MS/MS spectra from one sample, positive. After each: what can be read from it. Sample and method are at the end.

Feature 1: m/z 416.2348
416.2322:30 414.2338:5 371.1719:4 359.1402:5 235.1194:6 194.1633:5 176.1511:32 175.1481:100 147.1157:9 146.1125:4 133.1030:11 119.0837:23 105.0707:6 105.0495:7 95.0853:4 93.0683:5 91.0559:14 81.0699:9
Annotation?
Likely formula C23H33N3O2S ([M+H]+, ion C23H34N3O2S+). This scan alone may not settle the call. Retention 329 s.
Peak assignments: m/z 416.2322 precursor | m/z 175.1481 C13H19+ | m/z 147.1157 C11H15+ | m/z 95.0853 C7H11+ | m/z 81.0699 C6H9+
Candidates for C23H33N3O2S [M+H]+, with the chance of each: Cc1cc(C(C)(C)C)cc(C)c1CN1CCN(c2ccc(S(N)(=O)=O)cc2)CC1, p=0.12 | not listed, p=0.88

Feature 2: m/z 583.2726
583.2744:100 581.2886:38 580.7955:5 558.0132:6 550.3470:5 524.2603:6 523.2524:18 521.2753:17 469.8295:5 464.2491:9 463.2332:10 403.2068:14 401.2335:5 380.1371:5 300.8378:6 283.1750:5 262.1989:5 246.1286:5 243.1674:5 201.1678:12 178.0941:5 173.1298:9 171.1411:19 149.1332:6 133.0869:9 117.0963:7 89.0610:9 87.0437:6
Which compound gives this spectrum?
Tentative composition C27H44NaO12+. This scan alone may not settle the call. Retention 330 s.

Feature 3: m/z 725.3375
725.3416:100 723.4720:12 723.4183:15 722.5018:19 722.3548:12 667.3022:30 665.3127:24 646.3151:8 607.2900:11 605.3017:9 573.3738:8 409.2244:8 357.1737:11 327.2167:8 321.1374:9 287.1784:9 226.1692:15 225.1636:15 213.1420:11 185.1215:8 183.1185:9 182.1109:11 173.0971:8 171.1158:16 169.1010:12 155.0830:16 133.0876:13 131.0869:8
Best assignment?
Losses from the precursor: C2H4O2 to 665.3127. Low-mass fragments fit 171.1158 C13H15+, 169.1010 C13H13+. Retention 331 s.

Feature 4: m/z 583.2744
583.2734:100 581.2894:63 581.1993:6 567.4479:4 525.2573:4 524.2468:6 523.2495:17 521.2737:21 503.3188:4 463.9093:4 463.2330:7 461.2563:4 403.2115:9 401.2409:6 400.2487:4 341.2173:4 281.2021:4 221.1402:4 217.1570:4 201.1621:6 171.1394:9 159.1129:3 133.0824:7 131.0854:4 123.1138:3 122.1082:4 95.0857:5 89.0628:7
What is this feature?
Tentative composition C27H44NaO12+. This scan alone may not settle the call. Retention 332 s.

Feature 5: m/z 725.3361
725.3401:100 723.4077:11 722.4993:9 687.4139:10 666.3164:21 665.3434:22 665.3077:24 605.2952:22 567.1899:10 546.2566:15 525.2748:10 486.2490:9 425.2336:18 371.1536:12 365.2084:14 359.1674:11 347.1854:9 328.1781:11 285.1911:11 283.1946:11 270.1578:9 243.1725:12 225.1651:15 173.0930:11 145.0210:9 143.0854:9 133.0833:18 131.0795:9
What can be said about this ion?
Tentative composition C36H53O15+. This scan alone may not settle the call. Retention 332 s.

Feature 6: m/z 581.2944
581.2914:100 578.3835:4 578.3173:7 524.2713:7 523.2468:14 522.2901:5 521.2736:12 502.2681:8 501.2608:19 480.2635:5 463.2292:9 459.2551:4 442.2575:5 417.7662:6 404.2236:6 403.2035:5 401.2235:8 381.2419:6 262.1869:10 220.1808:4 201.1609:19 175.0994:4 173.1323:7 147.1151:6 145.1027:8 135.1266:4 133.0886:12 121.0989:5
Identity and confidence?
Tentative composition C30H45O11+. This scan alone may not settle the call. Retention 334 s.

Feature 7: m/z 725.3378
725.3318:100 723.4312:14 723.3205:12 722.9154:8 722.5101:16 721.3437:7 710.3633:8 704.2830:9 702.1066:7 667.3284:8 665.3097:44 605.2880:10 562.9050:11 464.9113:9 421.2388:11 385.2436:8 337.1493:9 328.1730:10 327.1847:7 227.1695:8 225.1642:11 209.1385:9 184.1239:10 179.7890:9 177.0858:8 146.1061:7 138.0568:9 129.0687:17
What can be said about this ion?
Tentative composition C34H54NaO15+. This scan alone may not settle the call. Retention 334 s.

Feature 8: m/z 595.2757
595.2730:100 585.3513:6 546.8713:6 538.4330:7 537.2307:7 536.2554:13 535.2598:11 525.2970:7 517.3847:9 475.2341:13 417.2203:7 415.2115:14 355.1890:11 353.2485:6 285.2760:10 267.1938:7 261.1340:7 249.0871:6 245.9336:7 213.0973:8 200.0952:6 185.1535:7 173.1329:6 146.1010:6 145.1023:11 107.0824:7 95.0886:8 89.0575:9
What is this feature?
Tentative composition C28H44NaO12+. This scan alone may not settle the call. Retention 334 s.

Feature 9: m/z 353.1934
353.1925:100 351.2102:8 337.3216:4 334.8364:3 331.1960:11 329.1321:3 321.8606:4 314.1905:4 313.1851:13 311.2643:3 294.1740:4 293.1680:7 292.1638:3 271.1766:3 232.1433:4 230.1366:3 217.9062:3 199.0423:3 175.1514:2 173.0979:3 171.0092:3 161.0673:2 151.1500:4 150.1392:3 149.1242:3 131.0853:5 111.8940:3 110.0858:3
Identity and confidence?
Tentative composition C17H30NaO6+. This scan alone may not settle the call. Retention 334 s.

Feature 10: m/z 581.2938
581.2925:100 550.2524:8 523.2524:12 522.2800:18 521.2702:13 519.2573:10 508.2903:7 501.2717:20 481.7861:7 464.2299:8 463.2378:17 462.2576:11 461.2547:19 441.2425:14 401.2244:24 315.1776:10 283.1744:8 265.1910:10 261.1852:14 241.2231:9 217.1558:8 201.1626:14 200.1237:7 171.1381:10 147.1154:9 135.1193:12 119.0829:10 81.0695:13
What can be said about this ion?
Tentative composition C30H45O11+. This scan alone may not settle the call. Retention 335 s.

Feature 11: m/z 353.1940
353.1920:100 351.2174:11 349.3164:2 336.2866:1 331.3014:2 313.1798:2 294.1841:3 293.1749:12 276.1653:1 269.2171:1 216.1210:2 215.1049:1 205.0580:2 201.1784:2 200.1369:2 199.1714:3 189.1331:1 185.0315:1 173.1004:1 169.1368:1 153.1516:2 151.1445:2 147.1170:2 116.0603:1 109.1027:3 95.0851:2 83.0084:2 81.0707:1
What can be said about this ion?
Tentative composition C17H30NaO6+. Retention 337 s.

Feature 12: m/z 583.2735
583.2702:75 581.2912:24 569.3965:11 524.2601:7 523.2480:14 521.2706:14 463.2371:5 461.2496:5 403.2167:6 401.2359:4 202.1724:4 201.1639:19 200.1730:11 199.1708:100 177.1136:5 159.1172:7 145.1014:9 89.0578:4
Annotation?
Tentative composition C27H44NaO12+. This scan alone may not settle the call. Retention 337 s.

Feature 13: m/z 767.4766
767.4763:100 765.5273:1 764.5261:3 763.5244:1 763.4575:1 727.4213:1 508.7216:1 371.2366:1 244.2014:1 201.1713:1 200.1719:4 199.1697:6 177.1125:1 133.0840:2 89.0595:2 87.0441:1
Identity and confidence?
[M+Na]+ of C36H72O15; best candidate, uncertain: CCCCCCCCCC(=O)OCCOCCOCCOCCOCCOCCOCCOCCOCCOCCOCCOCCOCCO. Retention 339 s.

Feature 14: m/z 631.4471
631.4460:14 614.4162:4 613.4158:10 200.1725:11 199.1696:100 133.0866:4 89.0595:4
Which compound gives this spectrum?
Tentative formulas, best first: C40H59N2O4+ (score 0.21, explains 66%). Retention 340 s.

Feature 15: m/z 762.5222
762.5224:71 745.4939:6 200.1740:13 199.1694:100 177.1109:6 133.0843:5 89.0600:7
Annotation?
[M+NH4]+ of C36H72O15, probably CCCCCCCCCC(=O)OCCOCCOCCOCCOCCOCCOCCOCCOCCOCCOCCOCCOCCO. Likely class: Fatty Acyls. Retention 341 s.
Peak assignments: m/z 762.5224 precursor | m/z 745.4939 C36H73O15+ | m/z 199.1694 C12H23O2+ (piece *CCOC(=O)CCCCCCCCC) | m/z 177.1109 C8H17O4+ (piece *CCOCCOCCOCCO) | m/z 89.0600 C4H9O2+ (piece *CCOCCO)
Candidates for C36H72O15 [M+NH4]+, with the chance of each: CCCCCCCCCC(=O)OCCOCCOCCOCCOCCOCCOCCOCCOCCOCCOCCOCCOCCO, p=0.73 | not listed, p=0.27

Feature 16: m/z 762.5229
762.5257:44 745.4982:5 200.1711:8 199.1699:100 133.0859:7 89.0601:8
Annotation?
[M+NH4]+ of C36H72O15; best candidate, uncertain: CCCCCCCCCC(=O)OCCOCCOCCOCCOCCOCCOCCOCCOCCOCCOCCOCCOCCO. Another ion of the same compound would help confirm this. Retention 341 s.
Peak assignments: m/z 762.5257 precursor | m/z 199.1699 C12H23O2+ | m/z 133.0859 C6H13O3+ | m/z 89.0601 C4H9O2+

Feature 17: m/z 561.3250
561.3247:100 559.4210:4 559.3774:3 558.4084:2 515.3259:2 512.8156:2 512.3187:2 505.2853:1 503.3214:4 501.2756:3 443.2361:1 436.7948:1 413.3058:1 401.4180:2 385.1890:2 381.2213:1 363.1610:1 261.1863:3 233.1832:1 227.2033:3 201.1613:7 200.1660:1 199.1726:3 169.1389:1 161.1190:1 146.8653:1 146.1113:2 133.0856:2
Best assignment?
The ion is C26H50NaO11+. This scan alone may not settle the call. Retention 342 s.

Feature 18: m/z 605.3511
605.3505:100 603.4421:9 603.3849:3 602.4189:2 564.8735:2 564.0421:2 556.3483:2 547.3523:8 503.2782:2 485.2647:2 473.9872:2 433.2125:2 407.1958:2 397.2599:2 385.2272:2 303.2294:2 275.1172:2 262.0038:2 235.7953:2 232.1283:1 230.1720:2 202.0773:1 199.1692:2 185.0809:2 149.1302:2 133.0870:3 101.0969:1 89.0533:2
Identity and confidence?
Tentative composition C28H54NaO12+. This scan alone may not settle the call. Retention 342 s.

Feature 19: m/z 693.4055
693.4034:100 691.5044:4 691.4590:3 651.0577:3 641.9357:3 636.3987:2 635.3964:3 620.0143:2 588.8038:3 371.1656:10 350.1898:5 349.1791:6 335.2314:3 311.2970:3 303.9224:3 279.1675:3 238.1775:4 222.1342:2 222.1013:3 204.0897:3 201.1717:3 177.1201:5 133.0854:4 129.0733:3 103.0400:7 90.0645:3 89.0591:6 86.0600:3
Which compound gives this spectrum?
Tentative composition C32H62NaO14+. Another ion of the same compound would help confirm this. Retention 343 s.

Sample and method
Organism: Homo sapiens
Mass spectrometer: maXis
Study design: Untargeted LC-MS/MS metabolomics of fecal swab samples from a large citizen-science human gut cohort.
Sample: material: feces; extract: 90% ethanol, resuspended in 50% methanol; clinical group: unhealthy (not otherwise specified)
Dataset: AmericanGut3K dataset
